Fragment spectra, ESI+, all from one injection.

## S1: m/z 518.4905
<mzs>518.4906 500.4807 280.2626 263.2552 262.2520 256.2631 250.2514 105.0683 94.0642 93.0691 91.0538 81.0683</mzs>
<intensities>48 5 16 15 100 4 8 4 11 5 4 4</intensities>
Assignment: Ion formula C34H64NO2+; adduct and structure open. A better scan would help confirm this. Retention time: 1280 s.

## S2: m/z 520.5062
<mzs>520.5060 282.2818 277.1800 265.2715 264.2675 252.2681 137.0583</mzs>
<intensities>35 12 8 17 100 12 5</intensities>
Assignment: Ion formula C34H66NO2+; adduct and structure open. A better scan would help confirm this. Retention time: 1331 s.

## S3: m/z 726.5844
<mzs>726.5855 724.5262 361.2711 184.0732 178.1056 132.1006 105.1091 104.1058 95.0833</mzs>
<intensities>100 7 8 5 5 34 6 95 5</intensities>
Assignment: Low-mass fragments fit 132.1006 C6H14NO2+, 104.1058 C5H14NO+. Possible markers: 104.1058 (choline). Tentative formulas, best first: C42H80NO8+ (76% of fragment height). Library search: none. Retention time: 1342 s.

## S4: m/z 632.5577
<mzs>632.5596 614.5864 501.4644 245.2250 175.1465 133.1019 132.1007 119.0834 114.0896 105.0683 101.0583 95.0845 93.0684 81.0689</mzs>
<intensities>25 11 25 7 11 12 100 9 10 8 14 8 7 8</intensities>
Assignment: Low-mass fragments fit 132.1007 C6H14NO2+, 105.0683 C8H9+, 95.0845 C7H11+, 93.0684 C7H9+, 81.0689 C6H9+. Tentative formulas, best first: C40H74NO4+ (71% of fragment height). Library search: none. Retention time: 1356 s.

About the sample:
Sample origin: Orbicella faveolata
Acquired on: impact II
Preparation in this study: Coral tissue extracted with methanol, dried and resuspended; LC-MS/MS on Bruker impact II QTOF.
Time: Winter
Material: coral tissue extract
Title: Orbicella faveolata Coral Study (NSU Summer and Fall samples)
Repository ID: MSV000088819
